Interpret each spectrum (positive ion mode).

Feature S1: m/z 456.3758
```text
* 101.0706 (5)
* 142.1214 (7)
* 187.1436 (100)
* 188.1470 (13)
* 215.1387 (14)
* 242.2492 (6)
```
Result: Low-mass fragments fit 101.0706 C4H9N2O+. Tentative formulas, best first: C25H50N3O4+ (69% of fragment height). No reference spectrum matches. Elutes at 604 s.

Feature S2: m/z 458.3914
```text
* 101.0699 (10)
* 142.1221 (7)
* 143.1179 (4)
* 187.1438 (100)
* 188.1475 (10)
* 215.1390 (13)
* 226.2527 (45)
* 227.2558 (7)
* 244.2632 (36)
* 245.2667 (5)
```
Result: Low-mass fragments fit 101.0699 C4H9N2O+. Tentative formulas, best first: C25H52N3O4+ (82% of fragment height). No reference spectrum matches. Elutes at 582 s.

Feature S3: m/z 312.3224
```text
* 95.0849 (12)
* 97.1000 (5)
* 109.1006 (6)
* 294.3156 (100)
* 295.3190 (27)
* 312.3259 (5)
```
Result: Likely formula C20H41NO ([M+H]+, ion C20H42NO+). Elutes at 630 s.
Peak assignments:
- 95.0849: C7H11+
- 97.1000: C7H13+
- 109.1006: C8H13+
- 294.3156: C20H40N+
- 312.3259: C20H42NO+ precursor

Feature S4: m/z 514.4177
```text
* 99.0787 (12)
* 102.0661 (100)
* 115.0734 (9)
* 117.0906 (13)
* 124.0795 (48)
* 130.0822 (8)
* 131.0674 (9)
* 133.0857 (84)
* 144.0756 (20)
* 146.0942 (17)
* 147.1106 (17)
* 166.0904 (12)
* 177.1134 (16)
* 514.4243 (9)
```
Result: Likely formula C28H55N3O5 ([M+H]+, ion C28H56N3O5+). This scan alone may not settle the call. Elutes at 585 s.
Peak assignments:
- 102.0661: C3H8N3O+
- 117.0906: C6H13O2+
- 144.0756: C5H10N3O2+
- 146.0942: C10H12N+
- 147.1106: C6H15N2O2+
- 514.4243: C28H56N3O5+ precursor

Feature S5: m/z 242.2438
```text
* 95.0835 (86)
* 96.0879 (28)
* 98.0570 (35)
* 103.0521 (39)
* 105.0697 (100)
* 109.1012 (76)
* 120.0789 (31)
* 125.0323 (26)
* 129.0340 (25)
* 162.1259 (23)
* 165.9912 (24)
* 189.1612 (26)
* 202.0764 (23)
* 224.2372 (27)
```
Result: Ion formula probably C15H32NO+. Another ion of the same compound would help confirm this. Some main peaks are unassigned, so the spectrum may be mixed. Elutes at 622 s.

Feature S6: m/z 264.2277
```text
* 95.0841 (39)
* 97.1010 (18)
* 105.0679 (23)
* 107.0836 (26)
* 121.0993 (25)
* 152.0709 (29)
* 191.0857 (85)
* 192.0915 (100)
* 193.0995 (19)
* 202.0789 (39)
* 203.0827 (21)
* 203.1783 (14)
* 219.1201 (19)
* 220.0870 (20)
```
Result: Low-mass fragments fit 97.1010 C7H13+. No confident formula. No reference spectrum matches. Elutes at 600 s.

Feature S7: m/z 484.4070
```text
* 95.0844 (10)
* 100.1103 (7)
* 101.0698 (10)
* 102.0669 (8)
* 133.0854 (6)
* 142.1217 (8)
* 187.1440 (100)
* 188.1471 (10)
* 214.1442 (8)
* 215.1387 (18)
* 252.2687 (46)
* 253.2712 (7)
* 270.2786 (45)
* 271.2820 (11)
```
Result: Low-mass fragments fit 101.0698 C4H9N2O+, 100.1103 C6H14N+. Tentative formulas, best first: C27H54N3O4+ (76% of fragment height). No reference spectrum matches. Elutes at 599 s.

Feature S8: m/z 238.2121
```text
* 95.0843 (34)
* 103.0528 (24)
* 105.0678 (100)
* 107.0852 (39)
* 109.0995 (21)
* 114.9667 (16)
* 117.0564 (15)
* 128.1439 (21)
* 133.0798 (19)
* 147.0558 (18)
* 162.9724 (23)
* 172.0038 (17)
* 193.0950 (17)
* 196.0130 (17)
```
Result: Low-mass fragments fit 128.1439 C8H18N+. Tentative formulas, best first: C15H28NO+ (43% of fragment height). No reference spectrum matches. Elutes at 552 s.

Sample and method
Species: Photorhabdus or Xenorhabdus
Instrument: impact
Preparation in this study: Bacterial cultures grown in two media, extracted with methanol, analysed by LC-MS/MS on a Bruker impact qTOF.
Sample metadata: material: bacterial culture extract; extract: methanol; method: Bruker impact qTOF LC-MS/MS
Data set: PhotoXeno Thai screen
Tags: Thailand, Bacteria, Xenorhabdus, Photorhabdus
MassIVE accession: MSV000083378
